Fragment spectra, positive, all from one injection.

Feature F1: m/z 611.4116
86.0965 ... 32 C5H12N+ | 141.1023 ... 45 C7H13N2O+ | 169.0972 ... 95 C8H13N2O2+ | 183.1495 ... 31 C10H19N2O+ | 185.1651 ... 32 C10H21N2O+ | 211.1444 ... 40 C11H19N2O2+ | 213.1600 ... 36 C11H21N2O2+ | 268.1661 ... 38 C13H22N3O3+ | 300.1919 ... 100 C14H26N3O4+ | 611.4094 ... 28 precursor
Annotation: Likely formula C30H54N6O7 ([M+H]+, ion C30H55N6O7+). A better scan would help confirm this. Confidence 0.89. Elutes at 286 s.

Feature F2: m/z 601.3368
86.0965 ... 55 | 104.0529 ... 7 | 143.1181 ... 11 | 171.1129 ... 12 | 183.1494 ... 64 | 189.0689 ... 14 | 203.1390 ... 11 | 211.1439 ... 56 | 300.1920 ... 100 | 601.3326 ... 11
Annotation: By mass alone: 171.1129 C8H15N2O2+, 143.1181 C7H15N2O+, 86.0965 C5H12N+. Possible markers: 86.0965 (leucine or isoleucine immonium). Elutes at 282 s.

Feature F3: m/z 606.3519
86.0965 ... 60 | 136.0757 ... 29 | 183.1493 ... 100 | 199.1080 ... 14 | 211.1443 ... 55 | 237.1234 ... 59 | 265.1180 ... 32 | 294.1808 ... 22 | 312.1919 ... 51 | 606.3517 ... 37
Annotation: Ranked ion formulas (unconfirmed): C28H53N3O9P+ (score 0.65, explains 100%). The first would be C28H52N3O9P as [M+H]+. Assuming C28H53N3O9P+: main product ions: 312.1919 C15H26N3O4+, 294.1808 C15H24N3O3+, 265.1180 C13H17N2O4+, 237.1234 C12H17N2O3+, 211.1443 C11H19N2O2+, 199.1080 C9H15N2O3+, 183.1493 C10H19N2O+, 136.0757 C8H10NO+, 86.0965 C5H12N+. Elutes at 266 s.

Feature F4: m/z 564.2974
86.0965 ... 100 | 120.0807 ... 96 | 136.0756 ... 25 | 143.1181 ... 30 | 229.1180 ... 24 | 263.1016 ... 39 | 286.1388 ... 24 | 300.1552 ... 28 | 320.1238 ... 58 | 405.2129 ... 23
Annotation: By mass alone: 143.1181 C7H15N2O+, 136.0756 C8H10NO+, 120.0807 C8H10N+, 86.0965 C5H12N+. Possible markers: 136.0756 (tyrosine immonium), 120.0807 (phenylalanine immonium), 86.0965 (leucine or isoleucine immonium). Elutes at 282 s.

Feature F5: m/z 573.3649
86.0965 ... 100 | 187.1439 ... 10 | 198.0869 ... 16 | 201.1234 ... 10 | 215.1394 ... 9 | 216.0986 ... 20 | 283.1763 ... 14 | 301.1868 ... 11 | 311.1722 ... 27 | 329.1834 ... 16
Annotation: By mass alone: 86.0965 C5H12N+. Possible markers: 86.0965 (leucine or isoleucine immonium). Elutes at 281 s.

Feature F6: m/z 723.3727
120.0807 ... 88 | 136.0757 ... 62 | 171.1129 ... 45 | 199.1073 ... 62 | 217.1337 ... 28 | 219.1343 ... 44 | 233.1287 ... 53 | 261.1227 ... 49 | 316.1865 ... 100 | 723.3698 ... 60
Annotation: By mass alone: 171.1129 C8H15N2O2+, 136.0757 C8H10NO+, 120.0807 C8H10N+. Possible markers: 136.0757 (tyrosine immonium), 120.0807 (phenylalanine immonium). Elutes at 293 s.

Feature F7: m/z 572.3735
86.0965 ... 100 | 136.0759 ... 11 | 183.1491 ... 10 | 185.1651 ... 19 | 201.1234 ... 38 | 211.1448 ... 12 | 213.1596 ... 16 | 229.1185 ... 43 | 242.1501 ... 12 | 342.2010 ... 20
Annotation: Tentative composition C30H55NO7P+. The call may need more than this one scan. Elutes at 279 s.

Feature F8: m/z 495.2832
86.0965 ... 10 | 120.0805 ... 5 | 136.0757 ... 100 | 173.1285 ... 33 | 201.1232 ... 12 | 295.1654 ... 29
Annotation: By mass alone: 173.1285 C8H17N2O2+, 136.0757 C8H10NO+, 86.0965 C5H12N+. Possible markers: 136.0757 (tyrosine immonium). Ranked ion formulas (unconfirmed): C27H40N2NaO5+ (score 0.14, explains 100%). Elutes at 265 s.

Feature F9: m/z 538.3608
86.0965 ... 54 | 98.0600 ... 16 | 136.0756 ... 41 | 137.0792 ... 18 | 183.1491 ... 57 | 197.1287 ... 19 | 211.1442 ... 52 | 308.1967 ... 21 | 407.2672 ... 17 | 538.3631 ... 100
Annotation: By mass alone: 136.0756 C8H10NO+, 98.0600 C5H8NO+, 86.0965 C5H12N+. Possible markers: 136.0756 (tyrosine immonium), 86.0965 (leucine or isoleucine immonium). Elutes at 269 s.

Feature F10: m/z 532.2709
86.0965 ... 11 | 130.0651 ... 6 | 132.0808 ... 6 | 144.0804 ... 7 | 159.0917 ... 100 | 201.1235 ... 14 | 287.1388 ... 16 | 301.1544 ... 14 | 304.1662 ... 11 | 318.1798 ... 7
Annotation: By mass alone: 159.0917 C10H11N2+, 144.0804 C10H10N+, 132.0808 C9H10N+, 130.0651 C9H8N+, 86.0965 C5H12N+. Possible markers: 159.0917 (tryptophan immonium). Elutes at 294 s.

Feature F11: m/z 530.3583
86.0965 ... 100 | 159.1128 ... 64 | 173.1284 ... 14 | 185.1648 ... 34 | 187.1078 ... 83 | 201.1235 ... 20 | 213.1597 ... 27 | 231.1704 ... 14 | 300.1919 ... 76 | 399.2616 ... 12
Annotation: By mass alone: 173.1284 C8H17N2O2+, 159.1128 C7H15N2O2+, 86.0965 C5H12N+. Possible markers: 86.0965 (leucine or isoleucine immonium). Ranked ion formulas (unconfirmed): C30H48N3O5+ (score 0.41, explains 96%). Elutes at 285 s.

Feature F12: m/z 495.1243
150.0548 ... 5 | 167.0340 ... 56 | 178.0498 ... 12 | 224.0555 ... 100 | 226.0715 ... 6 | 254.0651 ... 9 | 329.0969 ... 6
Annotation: Ranked ion formulas (unconfirmed): C21H23N2O12+ (score 0.86, explains 100%). The first would be C21H22N2O12 as [M+H]+. Assuming C21H23N2O12+: fragment formulas: 329.0969 C13H17N2O8+, 254.0651 C11H12NO6+, 226.0715 C10H12NO5+, 224.0555 C10H10NO5+, 178.0498 C9H8NO3+, 167.0340 C8H7O4+, 150.0548 C8H8NO2+. Elutes at 280 s.

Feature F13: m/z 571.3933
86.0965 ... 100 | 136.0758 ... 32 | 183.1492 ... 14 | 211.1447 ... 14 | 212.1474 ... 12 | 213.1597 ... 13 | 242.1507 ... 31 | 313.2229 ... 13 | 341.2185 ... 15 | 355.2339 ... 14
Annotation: By mass alone: 136.0758 C8H10NO+, 86.0965 C5H12N+. Possible markers: 136.0758 (tyrosine immonium), 86.0965 (leucine or isoleucine immonium). Elutes at 281 s.

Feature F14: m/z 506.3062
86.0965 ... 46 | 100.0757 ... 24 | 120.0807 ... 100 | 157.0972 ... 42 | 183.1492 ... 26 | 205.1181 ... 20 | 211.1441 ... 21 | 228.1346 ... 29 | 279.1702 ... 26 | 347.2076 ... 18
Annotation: By mass alone: 157.0972 C7H13N2O2+, 120.0807 C8H10N+, 100.0757 C5H10NO+, 86.0965 C5H12N+. Possible markers: 120.0807 (phenylalanine immonium), 86.0965 (leucine or isoleucine immonium). Elutes at 263 s.

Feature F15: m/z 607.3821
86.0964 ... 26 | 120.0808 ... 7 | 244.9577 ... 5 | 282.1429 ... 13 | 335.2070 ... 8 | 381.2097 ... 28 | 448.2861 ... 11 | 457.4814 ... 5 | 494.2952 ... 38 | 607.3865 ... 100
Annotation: By mass alone: 120.0808 C8H10N+, 86.0964 C5H12N+. Possible markers: 120.0808 (phenylalanine immonium), 86.0964 (leucine or isoleucine immonium). Elutes at 291 s.

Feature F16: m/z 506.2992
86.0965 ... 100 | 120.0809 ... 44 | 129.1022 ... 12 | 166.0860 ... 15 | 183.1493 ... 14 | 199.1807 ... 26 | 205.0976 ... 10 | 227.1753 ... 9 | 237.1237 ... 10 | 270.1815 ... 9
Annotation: By mass alone: 129.1022 C6H13N2O+, 120.0809 C8H10N+, 86.0965 C5H12N+. Possible markers: 120.0809 (phenylalanine immonium), 86.0965 (leucine or isoleucine immonium). Elutes at 261 s.

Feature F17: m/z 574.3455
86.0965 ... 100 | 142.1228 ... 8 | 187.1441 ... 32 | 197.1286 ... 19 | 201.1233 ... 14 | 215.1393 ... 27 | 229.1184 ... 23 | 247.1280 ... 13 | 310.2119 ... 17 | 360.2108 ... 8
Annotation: By mass alone: 142.1228 C8H16NO+, 86.0965 C5H12N+. Possible markers: 86.0965 (leucine or isoleucine immonium). Elutes at 287 s.

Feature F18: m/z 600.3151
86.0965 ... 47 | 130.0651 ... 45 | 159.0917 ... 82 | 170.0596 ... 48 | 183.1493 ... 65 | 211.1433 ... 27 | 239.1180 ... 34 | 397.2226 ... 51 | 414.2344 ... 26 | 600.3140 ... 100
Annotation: By mass alone: 159.0917 C10H11N2+, 130.0651 C9H8N+, 86.0965 C5H12N+. Possible markers: 159.0917 (tryptophan immonium), 130.0651 (indole methylene), 86.0965 (leucine or isoleucine immonium). Elutes at 260 s.

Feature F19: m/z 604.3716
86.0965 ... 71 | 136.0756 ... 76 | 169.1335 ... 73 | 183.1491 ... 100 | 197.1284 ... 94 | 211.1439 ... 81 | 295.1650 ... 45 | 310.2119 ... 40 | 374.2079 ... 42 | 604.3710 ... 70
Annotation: By mass alone: 169.1335 C9H17N2O+, 136.0756 C8H10NO+, 86.0965 C5H12N+. Possible markers: 136.0756 (tyrosine immonium), 86.0965 (leucine or isoleucine immonium). Elutes at 294 s.

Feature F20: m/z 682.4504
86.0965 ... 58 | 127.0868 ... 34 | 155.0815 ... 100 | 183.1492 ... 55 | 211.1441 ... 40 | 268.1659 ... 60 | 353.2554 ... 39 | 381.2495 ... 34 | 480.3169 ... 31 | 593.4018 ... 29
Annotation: By mass alone: 155.0815 C7H11N2O2+, 127.0868 C6H11N2O+, 86.0965 C5H12N+. Possible markers: 86.0965 (leucine or isoleucine immonium). Elutes at 286 s.

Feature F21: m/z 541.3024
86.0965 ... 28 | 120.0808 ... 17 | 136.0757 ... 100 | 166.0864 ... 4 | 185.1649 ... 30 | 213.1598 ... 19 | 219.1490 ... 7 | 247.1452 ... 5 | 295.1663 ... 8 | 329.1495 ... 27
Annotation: By mass alone: 136.0757 C8H10NO+, 120.0808 C8H10N+, 86.0965 C5H12N+. Possible markers: 136.0757 (tyrosine immonium), 120.0808 (phenylalanine immonium), 86.0965 (leucine or isoleucine immonium). Ranked ion formulas (unconfirmed): C29H41N4O6+ (score 0.16, explains 92%). Elutes at 287 s.

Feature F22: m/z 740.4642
87.0442 ... 16 C4H7O2+ | 89.0597 ... 100 C4H9O2+ | 131.0701 ... 5 C6H11O3+ | 133.0860 ... 57 C6H13O3+ | 177.1122 ... 16 C8H17O4+
Annotation: Likely HO-PEG16-OH, OCCOCCOCCOCCOCCOCCOCCOCCOCCOCCOCCOCCOCCOCCOCCOCCO (C32H66O17, [M+NH4]+). Likely class: Organooxygen compounds. Confidence 0.83. Elutes at 270 s.
Structure candidates for C32H66O17 [M+NH4]+, most likely first: HO-PEG16-OH, OCCOCCOCCOCCOCCOCCOCCOCCOCCOCCOCCOCCOCCOCCOCCOCCO: 0.83; something else: 0.17

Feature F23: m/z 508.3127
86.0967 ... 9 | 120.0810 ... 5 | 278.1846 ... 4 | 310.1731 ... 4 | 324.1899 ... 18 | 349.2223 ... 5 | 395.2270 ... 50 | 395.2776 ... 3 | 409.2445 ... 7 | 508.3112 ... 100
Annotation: By mass alone: 120.0810 C8H10N+, 86.0967 C5H12N+. Possible markers: 86.0967 (leucine or isoleucine immonium). Elutes at 259 s.

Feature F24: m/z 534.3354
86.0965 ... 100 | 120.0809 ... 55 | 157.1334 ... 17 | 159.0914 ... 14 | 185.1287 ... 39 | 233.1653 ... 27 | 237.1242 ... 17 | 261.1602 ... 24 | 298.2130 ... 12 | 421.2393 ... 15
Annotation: By mass alone: 159.0914 C10H11N2+, 157.1334 C8H17N2O+, 120.0809 C8H10N+, 86.0965 C5H12N+. Possible markers: 120.0809 (phenylalanine immonium), 86.0965 (leucine or isoleucine immonium). Elutes at 283 s.

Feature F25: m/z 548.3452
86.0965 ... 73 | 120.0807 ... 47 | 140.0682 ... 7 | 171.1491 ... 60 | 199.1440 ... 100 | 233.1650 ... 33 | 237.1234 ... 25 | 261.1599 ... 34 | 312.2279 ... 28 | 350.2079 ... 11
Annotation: By mass alone: 171.1491 C9H19N2O+, 120.0807 C8H10N+, 86.0965 C5H12N+. Possible markers: 120.0807 (phenylalanine immonium), 86.0965 (leucine or isoleucine immonium). Elutes at 275 s.

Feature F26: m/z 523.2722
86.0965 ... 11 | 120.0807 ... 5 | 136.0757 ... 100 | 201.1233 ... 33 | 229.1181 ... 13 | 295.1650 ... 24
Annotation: By mass alone: 136.0757 C8H10NO+, 86.0965 C5H12N+. Possible markers: 136.0757 (tyrosine immonium). Elutes at 270 s.

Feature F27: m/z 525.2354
86.0966 ... 9 C5H12N+ | 120.0808 ... 100 C8H10N+ | 166.0863 ... 10 C9H12NO2+ | 185.0923 ... 31 C8H13N2O3+ | 213.0871 ... 68 C9H13N2O4+ | 235.1078 ... 22 C12H15N2O3+ | 263.1020 ... 15 C13H15N2O4+ | 313.1547 ... 21 C18H21N2O3+ | 360.1550 ... 15 C18H22N3O5+ | 525.2341 ... 15 precursor
Annotation: Tentative composition C27H33N4O7+. Confidence 0.51. Elutes at 281 s.

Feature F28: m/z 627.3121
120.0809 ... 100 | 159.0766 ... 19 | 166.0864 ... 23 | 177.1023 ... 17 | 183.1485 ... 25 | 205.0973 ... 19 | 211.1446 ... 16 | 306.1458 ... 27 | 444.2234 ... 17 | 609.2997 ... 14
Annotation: Ranked ion formulas (unconfirmed): C30H47N2O12+ (score 0.63, explains 93%). The first would be C30H46N2O12 as [M+H]+. Assuming C30H47N2O12+: peaks explained: 609.2997 C30H45N2O11+, 444.2234 C21H34NO9+, 211.1446 C11H19N2O2+, 205.0973 C11H13N2O2+, 183.1485 C10H19N2O+, 177.1023 C10H13N2O+, 166.0864 C9H12NO2+, 159.0766 C6H11N2O3+, 120.0809 C8H10N+. Elutes at 287 s.

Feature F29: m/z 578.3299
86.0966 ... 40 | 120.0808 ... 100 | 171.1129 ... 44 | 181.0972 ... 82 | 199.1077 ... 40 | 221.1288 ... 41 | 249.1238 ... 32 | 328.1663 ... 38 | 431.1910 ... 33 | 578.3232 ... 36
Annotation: By mass alone: 171.1129 C8H15N2O2+, 120.0808 C8H10N+, 86.0966 C5H12N+. Possible markers: 120.0808 (phenylalanine immonium), 86.0966 (leucine or isoleucine immonium). Elutes at 279 s.

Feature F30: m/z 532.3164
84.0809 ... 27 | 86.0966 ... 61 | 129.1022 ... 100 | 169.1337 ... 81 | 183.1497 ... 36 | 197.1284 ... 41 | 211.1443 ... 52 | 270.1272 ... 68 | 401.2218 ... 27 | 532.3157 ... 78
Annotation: Ranked ion formulas (unconfirmed): C32H42N3O4+ (score 0.57, explains 92%). The first would be C32H41N3O4 as [M+H]+. Assuming C32H42N3O4+: fragment formulas: 401.2218 C26H29N2O2+, 270.1272 C20H16N+, 211.1443 C11H19N2O2+, 197.1284 C10H17N2O2+, 183.1497 C10H19N2O+, 169.1337 C9H17N2O+, 129.1022 C6H13N2O+, 86.0966 C5H12N+, 84.0809 C5H10N+. Elutes at 276 s.

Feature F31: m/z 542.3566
86.0966 ... 79 C5H12N+ | 169.1336 ... 80 C9H17N2O+ | 181.0971 ... 71 C9H13N2O2+ | 187.1440 ... 72 C9H19N2O2+ | 197.1284 ... 84 C10H17N2O2+ | 199.1078 ... 49 C9H15N2O3+ | 215.1395 ... 47 C10H19N2O3+ | 298.1762 ... 53 C14H24N3O4+ | 443.2859 ... 43 C21H39N4O6+ | 542.3566 ... 100 precursor
Annotation: Likely formula C26H47N5O7 ([M+H]+, ion C26H48N5O7+). A better scan would help confirm this. Confidence 0.85. Elutes at 275 s.

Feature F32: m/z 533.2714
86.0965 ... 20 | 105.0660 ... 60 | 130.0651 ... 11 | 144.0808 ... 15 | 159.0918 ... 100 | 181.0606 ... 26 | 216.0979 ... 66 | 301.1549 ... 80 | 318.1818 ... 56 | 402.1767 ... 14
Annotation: By mass alone: 159.0918 C10H11N2+, 144.0808 C10H10N+, 130.0651 C9H8N+, 105.0660 C3H9N2O2+, 86.0965 C5H12N+. Possible markers: 159.0918 (tryptophan immonium), 86.0965 (leucine or isoleucine immonium). Ranked ion formulas (unconfirmed): C25H37N6O7+ (score 0.22, explains 92%). Elutes at 260 s.

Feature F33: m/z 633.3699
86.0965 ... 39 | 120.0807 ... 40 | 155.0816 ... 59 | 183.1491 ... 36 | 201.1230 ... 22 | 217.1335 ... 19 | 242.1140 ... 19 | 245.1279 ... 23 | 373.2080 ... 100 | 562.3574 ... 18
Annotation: By mass alone: 155.0816 C7H11N2O2+, 120.0807 C8H10N+, 86.0965 C5H12N+. Possible markers: 120.0807 (phenylalanine immonium), 86.0965 (leucine or isoleucine immonium). Elutes at 273 s.

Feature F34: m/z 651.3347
86.0965 ... 49 C5H12N+ | 120.0807 ... 19 C8H10N+ | 136.0757 ... 100 C8H10NO+ | 157.1339 ... 8 C8H17N2O+ | 171.1129 ... 7 C8H15N2O2+ | 233.1655 ... 7 C14H21N2O+ | 286.1403 ... 25 C12H20N3O5+ | 316.1867 ... 7 C14H26N3O5+ | 336.1191 ... 34 C15H18N3O6+ | 407.1555 ... 32 C18H23N4O7+
Annotation: Tentative composition C30H47N6O10+. Confidence 0.51. Elutes at 275 s.

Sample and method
Sample origin: Escherichia coli
Acquired on: Q Exactive
Preparation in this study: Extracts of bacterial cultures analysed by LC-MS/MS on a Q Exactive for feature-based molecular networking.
Strain: Nissle
Study: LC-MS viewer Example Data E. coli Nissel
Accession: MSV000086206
